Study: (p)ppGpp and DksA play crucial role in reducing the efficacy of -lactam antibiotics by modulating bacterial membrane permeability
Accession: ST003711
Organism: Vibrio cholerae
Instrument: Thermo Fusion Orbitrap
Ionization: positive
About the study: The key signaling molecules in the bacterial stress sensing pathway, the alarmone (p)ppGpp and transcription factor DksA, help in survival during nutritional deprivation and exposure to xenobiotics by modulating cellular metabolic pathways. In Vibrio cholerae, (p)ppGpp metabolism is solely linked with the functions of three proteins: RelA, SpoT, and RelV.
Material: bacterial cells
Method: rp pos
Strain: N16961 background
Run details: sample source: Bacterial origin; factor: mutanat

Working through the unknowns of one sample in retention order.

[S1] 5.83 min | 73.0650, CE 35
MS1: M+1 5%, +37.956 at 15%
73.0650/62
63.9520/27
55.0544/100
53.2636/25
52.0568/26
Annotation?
Ion formula C4H9O+; adduct and structure open. (p = 1.00).
Structure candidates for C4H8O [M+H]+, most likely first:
  0.37 2-methylpropanal, CC(C)C=O
  0.14 Butanone, CCC(C)=O
  0.11 Butanal, CCCC=O
  0.03 Cyclopropylmethanol, OCC1CC1
  0.35 not listed
Fragment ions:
  55.0544 = C4H7+ (loss of H2O)
  73.0650 = C4H9O+ (precursor)

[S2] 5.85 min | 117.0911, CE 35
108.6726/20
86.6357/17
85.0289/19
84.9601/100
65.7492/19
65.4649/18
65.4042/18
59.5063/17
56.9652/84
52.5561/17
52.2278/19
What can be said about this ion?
Best ion formula, uncertain: C6H13O2+. This scan alone may not settle the call. Much of the strong signal is not assigned to this ion. The spectrum may be mixed.

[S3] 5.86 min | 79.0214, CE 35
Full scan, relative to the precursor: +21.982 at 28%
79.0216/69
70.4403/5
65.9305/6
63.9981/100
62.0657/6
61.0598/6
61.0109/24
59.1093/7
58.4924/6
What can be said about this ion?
Likely Dimethyl sulfoxide, C[S+](C)[O-] or a close isomer (C2H6OS, [M+H]+). (p = 0.87).
Structure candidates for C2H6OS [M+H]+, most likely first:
  0.48 Dimethyl sulfoxide, C[S+](C)[O-]
  0.13 2-Mercaptoethanol, OCCS
  0.39 not listed
Fragment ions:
  61.0109 = C2H5S+ (loss of H2O)
  79.0216 = C2H7OS+ (precursor)

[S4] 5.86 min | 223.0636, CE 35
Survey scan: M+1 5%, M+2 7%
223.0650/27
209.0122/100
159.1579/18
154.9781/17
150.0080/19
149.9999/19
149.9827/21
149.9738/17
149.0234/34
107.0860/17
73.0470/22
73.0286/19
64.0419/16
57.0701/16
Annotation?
Small ions: 107.0860 C8H11+, 73.0286 C3H5O2+, 57.0701 C4H9+. No formula scored well. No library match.

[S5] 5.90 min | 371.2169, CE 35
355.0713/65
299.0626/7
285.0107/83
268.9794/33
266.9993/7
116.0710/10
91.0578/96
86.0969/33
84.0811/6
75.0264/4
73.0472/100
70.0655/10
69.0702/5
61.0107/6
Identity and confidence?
Likely multiply charged ion. Another ion of the same compound would help confirm this. (p = 0.90) The spectrum may be mixed.

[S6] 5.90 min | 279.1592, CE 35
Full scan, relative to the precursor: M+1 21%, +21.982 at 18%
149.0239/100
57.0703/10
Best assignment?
Likely Dibutyl phthalate, CCCCOC(=O)c1ccccc1C(=O)OCCCC or a close isomer (C16H22O4, [M+H]+). Likely class: Benzene and substituted derivatives. (p = 0.82).
Structure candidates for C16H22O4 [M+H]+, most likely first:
  0.82 Dibutyl phthalate, CCCCOC(=O)c1ccccc1C(=O)OCCCC
  0.06 Diisobutyl phthalate, CC(C)COC(=O)c1ccccc1C(=O)OCC(C)C
  0.12 not listed
Fragment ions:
  57.0703 = C4H9+
  149.0239 = C8H5O3+

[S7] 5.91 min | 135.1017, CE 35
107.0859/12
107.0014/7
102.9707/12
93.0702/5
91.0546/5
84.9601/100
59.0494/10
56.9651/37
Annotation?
Best ion formula, uncertain: C6H15O3+. Much of the strong signal is not assigned to this ion. The spectrum may be mixed.

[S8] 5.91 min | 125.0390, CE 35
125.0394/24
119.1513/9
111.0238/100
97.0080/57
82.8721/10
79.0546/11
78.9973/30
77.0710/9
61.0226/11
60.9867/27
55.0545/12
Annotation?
Probably not a sample metabolite as such: aluminium adduct ion, AlC2H10O4+. (p = 0.86)

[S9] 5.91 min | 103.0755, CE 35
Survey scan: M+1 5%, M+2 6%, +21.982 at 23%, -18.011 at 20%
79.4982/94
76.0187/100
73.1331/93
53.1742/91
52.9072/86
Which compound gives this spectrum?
Best ion formula, uncertain: C5H11O2+. This scan alone may not settle the call. Much of the strong signal is not assigned to this ion.

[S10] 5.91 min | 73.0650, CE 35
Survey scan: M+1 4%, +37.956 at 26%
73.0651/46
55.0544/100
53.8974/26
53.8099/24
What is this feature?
Ion formula C4H9O+; adduct and structure open. (p = 0.99).
Structure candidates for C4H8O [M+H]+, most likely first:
  0.14 2-methylpropanal, CC(C)C=O
  0.08 Butanone, CCC(C)=O
  0.78 not listed
Fragment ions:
  55.0544 = C4H7+ (loss of H2O)
  73.0651 = C4H9O+ (precursor)

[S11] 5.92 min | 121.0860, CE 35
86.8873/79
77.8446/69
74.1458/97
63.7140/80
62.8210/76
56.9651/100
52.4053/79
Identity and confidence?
Best ion formula, uncertain: C5H13O3+. This scan alone may not settle the call. Much of the strong signal is not assigned to this ion. The spectrum may be mixed.

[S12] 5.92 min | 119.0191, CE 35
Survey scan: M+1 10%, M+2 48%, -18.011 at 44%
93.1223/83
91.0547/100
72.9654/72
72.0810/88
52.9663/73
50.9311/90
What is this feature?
Probably not a sample metabolite as such: magnesium adduct ion, MgC2H7O4+. This scan alone may not settle the call. (p = 0.72)

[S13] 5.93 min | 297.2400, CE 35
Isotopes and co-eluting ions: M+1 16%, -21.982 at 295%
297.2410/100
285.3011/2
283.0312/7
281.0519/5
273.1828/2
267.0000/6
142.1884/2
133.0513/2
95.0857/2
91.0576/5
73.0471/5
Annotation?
Ion formula C16H34NaO3+; adduct and structure open. Another ion of the same compound would help confirm this.

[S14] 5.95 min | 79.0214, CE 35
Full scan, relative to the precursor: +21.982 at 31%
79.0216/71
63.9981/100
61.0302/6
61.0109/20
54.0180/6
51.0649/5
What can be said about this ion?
Likely Dimethyl sulfoxide, C[S+](C)[O-] or a close isomer (C2H6OS, [M+H]+). Likely class: Sulfoxides. (p = 0.81).
Structure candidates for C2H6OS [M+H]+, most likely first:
  0.38 Dimethyl sulfoxide, C[S+](C)[O-]
  0.11 2-Mercaptoethanol, OCCS
  0.04 1-sulfanylethanol, CC(O)S
  0.47 not listed
Fragment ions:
  61.0109 = C2H5S+ (loss of H2O)
  79.0216 = C2H7OS+ (precursor)

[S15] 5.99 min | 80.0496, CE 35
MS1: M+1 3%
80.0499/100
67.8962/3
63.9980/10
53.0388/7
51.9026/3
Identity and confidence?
Best ion formula, uncertain: C5H6N+.
